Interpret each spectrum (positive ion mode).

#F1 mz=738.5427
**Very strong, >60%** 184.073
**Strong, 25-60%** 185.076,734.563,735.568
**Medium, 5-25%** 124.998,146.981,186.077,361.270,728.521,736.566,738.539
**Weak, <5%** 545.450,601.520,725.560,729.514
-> Best ion formula, uncertain: C42H77NO7P+. Elutes at 988 s.

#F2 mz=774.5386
**Very strong, >60%** 184.073
**Medium, 5-25%** 146.982,164.007,167.975,185.077,549.495,571.477 [C37H63O4+],605.531,725.560,728.517,732.552,733.561,754.531,755.538,770.575,771.598,772.528,772.617,774.530
**Weak, <5%** 573.474,729.516 [C44H74O6P+ (loss of CH3NO)],756.534 [C45H75NO6P+ (loss of H2O)]
-> Best ion formula, uncertain: C45H77NO7P+. This scan alone may not settle the call. (p = 0.64). Elutes at 989 s.

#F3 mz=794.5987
**Very strong, >60%** 184.073
**Medium, 5-25%** 125.001,146.982,185.076,186.079,523.474 [C33H63O4+],605.552 [C39H73O4+ (loss of C7H12NO3P)],606.552,651.535,728.516,729.516,782.569,790.616,792.558,794.598 [C46H85NO7P+ (precursor)]
**Weak, <5%** 542.486,652.535,754.532,783.587,786.600,791.594,791.630
-> C46H85NO7P+; most likely C46H84NO7P as [M+H]+. No structure assigned. This scan alone may not settle the call. (p = 0.83). Elutes at 990 s.

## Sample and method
Sample origin: Homo sapiens
Acquired on: maXis
Preparation in this study: Tissue sections extracted with ethyl acetate:methanol:water 2:2:1 (1 ml/g), dried, analysed by LC-MS/MS on a maXis high-resolution QTOF.
Sample: clinical group: cystic fibrosis; material: lung tissue; extract: ethyl acetate:methanol:water 2:2:1
Study: Cystic Fibrosis Human lung tissue
